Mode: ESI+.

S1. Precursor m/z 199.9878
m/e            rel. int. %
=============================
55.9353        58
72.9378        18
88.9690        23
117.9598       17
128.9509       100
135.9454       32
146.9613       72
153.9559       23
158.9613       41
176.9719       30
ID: Likely inorganic or metal-containing ion. (p = 0.80). Retention time: 7.1 min.

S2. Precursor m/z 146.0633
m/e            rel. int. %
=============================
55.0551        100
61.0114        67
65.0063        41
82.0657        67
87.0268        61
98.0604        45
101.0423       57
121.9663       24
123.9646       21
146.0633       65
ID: Tentatively 5-methylsulfinylpentyl nitrile, C[S+]([O-])CCCCC#N (C6H11NOS, [M+H]+). (p = 0.54). Retention time: 7.2 min.
Ranked candidates for C6H11NOS [M+H]+: 5-methylsulfinylpentyl nitrile, C[S+]([O-])CCCCC#N, p=0.54; other, p=0.46
Peaks: 146.0633 C6H12NOS+ (precursor); 101.0423 C5H9S+; 98.0604 C5H8NO+; 87.0268 C4H7S+; 82.0657 C5H8N+; 65.0063 CH5OS+; 61.0114 C2H5S+; 55.0551 C4H7+

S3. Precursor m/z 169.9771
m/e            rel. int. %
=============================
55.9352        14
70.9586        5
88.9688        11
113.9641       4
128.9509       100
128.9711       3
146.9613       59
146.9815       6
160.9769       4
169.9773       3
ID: Likely inorganic or metal-containing ion. (p = 0.80). Retention time: 7.4 min.

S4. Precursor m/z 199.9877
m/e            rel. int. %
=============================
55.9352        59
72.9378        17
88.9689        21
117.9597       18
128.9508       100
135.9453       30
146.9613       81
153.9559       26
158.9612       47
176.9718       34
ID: Likely inorganic or metal-containing ion. (p = 0.80). Retention time: 7.4 min.

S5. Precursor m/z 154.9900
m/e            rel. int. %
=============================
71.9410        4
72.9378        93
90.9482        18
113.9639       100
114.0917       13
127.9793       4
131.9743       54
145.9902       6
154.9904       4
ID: Likely inorganic or metal-containing ion. (p = 0.80). Retention time: 7.5 min.

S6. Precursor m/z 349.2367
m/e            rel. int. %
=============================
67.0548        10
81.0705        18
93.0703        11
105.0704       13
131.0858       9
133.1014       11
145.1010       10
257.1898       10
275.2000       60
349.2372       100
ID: The ion is C21H33O4+. (p = 1.00). Retention time: 7.5 min.
Ranked candidates for C21H34O5 [M+H-H2O]+: CCC=CCC1C(=O)C=CC1CCCCCCCC(=O)OCC(O)CO, p=0.21; other, p=0.79
Peaks: 349.2372 C21H33O4+ (precursor); 257.1898 C18H25O+; 145.1010 C11H13+; 133.1014 C10H13+; 131.0858 C10H11+; 105.0704 C8H9+; 93.0703 C7H9+; 81.0705 C6H9+; 67.0548 C5H7+

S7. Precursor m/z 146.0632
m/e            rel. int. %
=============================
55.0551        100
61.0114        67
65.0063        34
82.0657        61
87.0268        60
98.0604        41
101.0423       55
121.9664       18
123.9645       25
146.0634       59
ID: Tentatively 5-methylsulfinylpentyl nitrile, C[S+]([O-])CCCCC#N (C6H11NOS, [M+H]+). (p = 0.54). Retention time: 7.7 min.
Ranked candidates for C6H11NOS [M+H]+: 5-methylsulfinylpentyl nitrile, C[S+]([O-])CCCCC#N, p=0.54; other, p=0.46
Peaks: 146.0634 C6H12NOS+ (precursor); 101.0423 C5H9S+; 98.0604 C5H8NO+; 87.0268 C4H7S+; 82.0657 C5H8N+; 65.0063 CH5OS+; 61.0114 C2H5S+; 55.0551 C4H7+

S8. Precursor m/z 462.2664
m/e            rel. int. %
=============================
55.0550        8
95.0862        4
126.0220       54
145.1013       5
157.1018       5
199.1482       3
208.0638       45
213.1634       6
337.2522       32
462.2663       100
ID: Tentative composition C26H40NO4S+. (p = 0.76). Retention time: 7.7 min.
Peaks: 462.2663 C26H40NO4S+ (precursor); 337.2522 C24H33O+; 213.1634 C16H21+; 208.0638 C7H14NO4S+; 199.1482 C15H19+; 157.1018 C12H13+; 145.1013 C11H13+; 126.0220 C2H8NO3S+; 95.0862 C7H11+; 55.0550 C4H7+

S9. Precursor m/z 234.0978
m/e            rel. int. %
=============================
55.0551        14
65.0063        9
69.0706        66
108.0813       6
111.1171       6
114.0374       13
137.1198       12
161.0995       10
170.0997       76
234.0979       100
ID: [M+H]+ of C10H19NOS2, probably 1-isothiocyanato-8-methanesulfinyloctane, C[S+]([O-])CCCCCCCCN=C=S. (p = 0.71). Retention time: 7.8 min.
Ranked candidates for C10H19NOS2 [M+H]+: 1-isothiocyanato-8-methanesulfinyloctane, C[S+]([O-])CCCCCCCCN=C=S, p=0.71; other, p=0.29
Peaks: 234.0979 C10H20NOS2+ (precursor); 170.0997 C9H16NS+ (*CCCCCCCCN=C=S); 161.0995 C8H17OS+ (*CCCCCCC[S+](C)[O-]); 114.0374 C5H8NS+ (*CCCCN=C=S); 111.1171 C8H15+; 108.0813 C7H10N+; 69.0706 C5H9+; 65.0063 CH5OS+; 55.0551 C4H7+

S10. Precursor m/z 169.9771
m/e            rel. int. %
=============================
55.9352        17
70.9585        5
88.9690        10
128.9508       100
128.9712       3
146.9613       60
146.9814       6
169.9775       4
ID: Likely inorganic or metal-containing ion. (p = 0.80). Retention time: 7.8 min.

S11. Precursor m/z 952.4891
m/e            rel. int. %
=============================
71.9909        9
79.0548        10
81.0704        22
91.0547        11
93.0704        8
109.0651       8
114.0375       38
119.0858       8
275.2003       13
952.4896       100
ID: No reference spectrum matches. No confident formula. Low-mass fragments fit 119.0858 C9H11+, 109.0651 C7H9O+, 93.0704 C7H9+, 91.0547 C7H7+, 81.0704 C6H9+, 79.0548 C6H7+. Retention time: 7.9 min.

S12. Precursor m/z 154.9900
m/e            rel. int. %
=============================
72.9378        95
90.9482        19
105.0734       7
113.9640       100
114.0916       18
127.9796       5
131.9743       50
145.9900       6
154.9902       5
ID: Likely inorganic or metal-containing ion. (p = 0.80). Retention time: 8.0 min.

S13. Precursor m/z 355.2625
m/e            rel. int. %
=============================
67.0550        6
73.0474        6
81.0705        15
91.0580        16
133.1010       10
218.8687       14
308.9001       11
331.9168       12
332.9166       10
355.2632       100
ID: Tentative composition C24H35O2+. (p = 0.84). Retention time: 8.0 min.
Peaks: 355.2632 C24H35O2+ (precursor); 133.1010 C10H13+; 81.0705 C6H9+; 67.0550 C5H7+

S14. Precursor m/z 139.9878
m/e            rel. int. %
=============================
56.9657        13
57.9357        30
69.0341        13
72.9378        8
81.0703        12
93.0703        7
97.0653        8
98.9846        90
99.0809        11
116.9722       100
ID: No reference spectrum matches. No confident formula. Retention time: 8.0 min.

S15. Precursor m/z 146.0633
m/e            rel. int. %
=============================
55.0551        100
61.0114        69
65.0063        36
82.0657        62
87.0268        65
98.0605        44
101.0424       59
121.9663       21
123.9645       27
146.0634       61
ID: Tentatively 5-methylsulfinylpentyl nitrile, C[S+]([O-])CCCCC#N (C6H11NOS, [M+H]+). (p = 0.54). Retention time: 8.1 min.
Ranked candidates for C6H11NOS [M+H]+: 5-methylsulfinylpentyl nitrile, C[S+]([O-])CCCCC#N, p=0.54; other, p=0.46
Peaks: 146.0634 C6H12NOS+ (precursor); 101.0424 C5H9S+; 98.0605 C5H8NO+; 87.0268 C4H7S+; 82.0657 C5H8N+; 65.0063 CH5OS+; 61.0114 C2H5S+; 55.0551 C4H7+

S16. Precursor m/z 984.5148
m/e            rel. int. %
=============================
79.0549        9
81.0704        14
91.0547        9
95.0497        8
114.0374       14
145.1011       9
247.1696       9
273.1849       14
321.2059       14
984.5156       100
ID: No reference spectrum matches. No confident formula. Low-mass fragments fit 145.1011 C11H13+, 95.0497 C6H7O+, 91.0547 C7H7+, 81.0704 C6H9+, 79.0549 C6H7+. Retention time: 8.1 min.

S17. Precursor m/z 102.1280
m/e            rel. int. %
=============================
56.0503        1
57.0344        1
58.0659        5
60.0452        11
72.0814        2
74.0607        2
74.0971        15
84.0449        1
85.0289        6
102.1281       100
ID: [M+H]+ of C6H15N, probably Triethylamine, CCN(CC)CC. (p = 0.80). Retention time: 8.1 min.
Ranked candidates for C6H15N [M+H]+: Triethylamine, CCN(CC)CC, p=0.80; other, p=0.20
Peaks: 102.1281 C6H16N+ (precursor); 74.0971 C4H12N+; 72.0814 C4H10N+; 58.0659 C3H8N+

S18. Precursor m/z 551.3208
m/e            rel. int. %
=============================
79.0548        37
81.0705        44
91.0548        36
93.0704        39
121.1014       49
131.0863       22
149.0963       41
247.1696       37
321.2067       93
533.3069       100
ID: The ion is C30H47O9+. (p = 0.91). Retention time: 8.1 min.
Peaks: 321.2067 C19H29O4+; 247.1696 C16H23O2+; 149.0963 C10H13O+; 131.0863 C10H11+; 121.1014 C9H13+; 93.0704 C7H9+; 91.0548 C7H7+; 81.0705 C6H9+; 79.0548 C6H7+

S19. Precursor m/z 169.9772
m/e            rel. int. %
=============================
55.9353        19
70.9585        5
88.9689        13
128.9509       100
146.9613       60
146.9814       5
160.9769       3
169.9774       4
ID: Likely inorganic or metal-containing ion. (p = 0.80). Retention time: 8.2 min.

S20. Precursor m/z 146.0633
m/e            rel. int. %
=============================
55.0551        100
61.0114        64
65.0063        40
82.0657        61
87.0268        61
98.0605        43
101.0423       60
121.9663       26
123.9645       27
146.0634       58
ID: Tentatively 5-methylsulfinylpentyl nitrile, C[S+]([O-])CCCCC#N (C6H11NOS, [M+H]+). (p = 0.54). Retention time: 8.2 min.
Ranked candidates for C6H11NOS [M+H]+: 5-methylsulfinylpentyl nitrile, C[S+]([O-])CCCCC#N, p=0.54; other, p=0.46
Peaks: 146.0634 C6H12NOS+ (precursor); 101.0423 C5H9S+; 98.0605 C5H8NO+; 87.0268 C4H7S+; 82.0657 C5H8N+; 65.0063 CH5OS+; 61.0114 C2H5S+; 55.0551 C4H7+

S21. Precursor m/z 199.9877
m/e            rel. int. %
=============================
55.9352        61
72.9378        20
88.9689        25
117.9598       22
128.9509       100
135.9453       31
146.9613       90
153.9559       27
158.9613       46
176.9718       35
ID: Likely inorganic or metal-containing ion. (p = 0.80). Retention time: 8.2 min.

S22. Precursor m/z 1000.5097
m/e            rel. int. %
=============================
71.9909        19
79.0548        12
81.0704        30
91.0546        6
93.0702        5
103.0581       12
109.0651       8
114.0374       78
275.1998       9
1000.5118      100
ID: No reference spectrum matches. No confident formula. Low-mass fragments fit 109.0651 C7H9O+, 93.0702 C7H9+, 91.0546 C7H7+, 81.0704 C6H9+, 79.0548 C6H7+. Retention time: 8.3 min.

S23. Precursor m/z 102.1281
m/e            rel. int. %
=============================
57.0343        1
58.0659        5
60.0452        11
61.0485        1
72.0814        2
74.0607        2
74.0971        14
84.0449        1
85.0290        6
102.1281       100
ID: [M+H]+ of C6H15N, probably Triethylamine, CCN(CC)CC. (p = 0.80). Retention time: 8.3 min.
Ranked candidates for C6H15N [M+H]+: Triethylamine, CCN(CC)CC, p=0.80; other, p=0.20
Peaks: 102.1281 C6H16N+ (precursor); 74.0971 C4H12N+; 72.0814 C4H10N+; 58.0659 C3H8N+

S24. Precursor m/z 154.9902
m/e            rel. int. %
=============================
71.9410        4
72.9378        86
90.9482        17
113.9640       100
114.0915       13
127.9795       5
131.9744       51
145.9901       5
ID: Likely inorganic or metal-containing ion. (p = 0.80). Retention time: 8.3 min.

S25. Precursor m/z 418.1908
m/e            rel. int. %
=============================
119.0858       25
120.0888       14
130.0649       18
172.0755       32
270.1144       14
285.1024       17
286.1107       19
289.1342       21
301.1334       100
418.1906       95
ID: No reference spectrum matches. No confident formula. Low-mass fragments fit 130.0649 C9H8N+, 119.0858 C9H11+. Retention time: 8.4 min.

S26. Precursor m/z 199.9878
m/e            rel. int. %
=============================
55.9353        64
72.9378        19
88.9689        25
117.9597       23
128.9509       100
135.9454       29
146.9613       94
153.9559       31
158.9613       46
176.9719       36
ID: Likely inorganic or metal-containing ion. (p = 0.80). Retention time: 8.5 min.

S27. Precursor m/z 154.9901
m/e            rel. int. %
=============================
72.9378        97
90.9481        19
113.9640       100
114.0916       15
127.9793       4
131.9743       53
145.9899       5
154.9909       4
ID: Likely inorganic or metal-containing ion. (p = 0.80). Retention time: 8.6 min.

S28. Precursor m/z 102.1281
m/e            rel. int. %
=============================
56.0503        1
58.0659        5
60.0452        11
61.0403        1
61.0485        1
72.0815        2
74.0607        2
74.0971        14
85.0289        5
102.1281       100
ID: [M+H]+ of C6H15N, probably Triethylamine, CCN(CC)CC. (p = 0.81). Retention time: 8.6 min.
Ranked candidates for C6H15N [M+H]+: Triethylamine, CCN(CC)CC, p=0.81; other, p=0.19
Peaks: 102.1281 C6H16N+ (precursor); 74.0971 C4H12N+; 72.0815 C4H10N+; 58.0659 C3H8N+

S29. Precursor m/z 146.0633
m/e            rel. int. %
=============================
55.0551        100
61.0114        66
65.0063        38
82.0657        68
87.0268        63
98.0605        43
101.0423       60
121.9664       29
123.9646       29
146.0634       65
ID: Tentatively 5-methylsulfinylpentyl nitrile, C[S+]([O-])CCCCC#N (C6H11NOS, [M+H]+). (p = 0.54). Retention time: 8.6 min.
Ranked candidates for C6H11NOS [M+H]+: 5-methylsulfinylpentyl nitrile, C[S+]([O-])CCCCC#N, p=0.54; other, p=0.46
Peaks: 146.0634 C6H12NOS+ (precursor); 101.0423 C5H9S+; 98.0605 C5H8NO+; 87.0268 C4H7S+; 82.0657 C5H8N+; 65.0063 CH5OS+; 61.0114 C2H5S+; 55.0551 C4H7+

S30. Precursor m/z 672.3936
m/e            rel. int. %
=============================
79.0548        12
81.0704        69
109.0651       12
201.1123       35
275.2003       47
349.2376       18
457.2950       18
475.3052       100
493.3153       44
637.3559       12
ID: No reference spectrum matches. No confident formula. Low-mass fragments fit 109.0651 C7H9O+, 81.0704 C6H9+, 79.0548 C6H7+. Retention time: 8.7 min.

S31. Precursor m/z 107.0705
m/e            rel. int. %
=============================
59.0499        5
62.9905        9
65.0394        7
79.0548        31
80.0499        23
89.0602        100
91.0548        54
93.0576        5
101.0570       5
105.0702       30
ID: [M+H]+ of C4H10O3, probably Diethylene glycol, OCCOCCO. Retention time: 8.7 min.

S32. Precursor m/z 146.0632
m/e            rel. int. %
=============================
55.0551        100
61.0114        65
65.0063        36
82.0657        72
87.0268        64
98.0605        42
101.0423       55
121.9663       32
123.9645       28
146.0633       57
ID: Tentatively 5-methylsulfinylpentyl nitrile, C[S+]([O-])CCCCC#N (C6H11NOS, [M+H]+). (p = 0.54). Retention time: 8.8 min.
Ranked candidates for C6H11NOS [M+H]+: 5-methylsulfinylpentyl nitrile, C[S+]([O-])CCCCC#N, p=0.54; other, p=0.46
Peaks: 146.0633 C6H12NOS+ (precursor); 101.0423 C5H9S+; 98.0605 C5H8NO+; 87.0268 C4H7S+; 82.0657 C5H8N+; 65.0063 CH5OS+; 61.0114 C2H5S+; 55.0551 C4H7+

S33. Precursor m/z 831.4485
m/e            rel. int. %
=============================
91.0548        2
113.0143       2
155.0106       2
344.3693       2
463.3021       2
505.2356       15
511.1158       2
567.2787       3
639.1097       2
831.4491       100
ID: Tentative composition C43H68NaO14+. This scan alone may not settle the call. Retention time: 8.9 min.

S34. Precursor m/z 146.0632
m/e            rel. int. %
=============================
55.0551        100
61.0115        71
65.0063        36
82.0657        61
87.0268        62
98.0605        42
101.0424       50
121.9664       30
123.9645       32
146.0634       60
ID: Tentatively 5-methylsulfinylpentyl nitrile, C[S+]([O-])CCCCC#N (C6H11NOS, [M+H]+). (p = 0.54). Retention time: 9.0 min.
Ranked candidates for C6H11NOS [M+H]+: 5-methylsulfinylpentyl nitrile, C[S+]([O-])CCCCC#N, p=0.54; other, p=0.46
Peaks: 146.0634 C6H12NOS+ (precursor); 101.0424 C5H9S+; 98.0605 C5H8NO+; 87.0268 C4H7S+; 82.0657 C5H8N+; 65.0063 CH5OS+; 61.0115 C2H5S+; 55.0551 C4H7+

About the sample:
Study design: Arabidopsis Col-0 plants were locally inoculated with avirulent or virulent Pseudomonas syringae, or MgCl2 as control, to induce systemic acquired resistance. Metabolomics of local infected leaves and uninfected distal leaves was compared.
Run details: run type: pooled QC
Project: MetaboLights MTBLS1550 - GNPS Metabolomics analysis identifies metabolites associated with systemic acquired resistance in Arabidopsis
